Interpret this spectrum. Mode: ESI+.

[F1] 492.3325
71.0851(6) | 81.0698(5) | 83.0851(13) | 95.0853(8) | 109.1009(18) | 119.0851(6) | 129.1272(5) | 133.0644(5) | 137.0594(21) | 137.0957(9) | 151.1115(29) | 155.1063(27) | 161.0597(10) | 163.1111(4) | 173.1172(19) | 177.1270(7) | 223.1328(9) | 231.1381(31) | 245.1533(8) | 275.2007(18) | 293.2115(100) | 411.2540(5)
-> Likely formula C28H42O6 ([M+NH4]+, ion C28H46NO6+). RT = 550 s.
Annotated peaks: 411.2540 C26H35O4+; 293.2115 C18H29O3+; 275.2007 C18H27O2+; 245.1533 C16H21O2+; 231.1381 C15H19O2+; 223.1328 C13H19O3+; 177.1270 C12H17O+; 173.1172 C9H17O3+; 163.1111 C11H15O+; 161.0597 C10H9O2+; 155.1063 C9H15O2+; 151.1115 C10H15O+; 137.0957 C9H13O+; 137.0594 C8H9O2+; 133.0644 C9H9O+; 129.1272 C8H17O+; 119.0851 C9H11+; 109.1009 C8H13+; 95.0853 C7H11+; 83.0851 C6H11+; 81.0698 C6H9+; 71.0851 C5H11+

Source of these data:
Sample origin: Piper
Instrument: Orbitrap ID-X
Study design: Twenty-seven Piper species were profiled by untargeted LC-HRMS to survey their chemistry, especially alkaloids. Leaf extracts were analysed in data-dependent acquisition mode. Each run is a different species.
Preparation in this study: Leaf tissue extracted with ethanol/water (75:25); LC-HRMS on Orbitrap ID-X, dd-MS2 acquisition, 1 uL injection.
Sample: method: LC-HRMS Orbitrap ID-X, dd-MS2, 1 uL injection; material: leaf; extract: ethanol/water 75:25
Project: Piper Plants LC-HRMS Screening
Tags: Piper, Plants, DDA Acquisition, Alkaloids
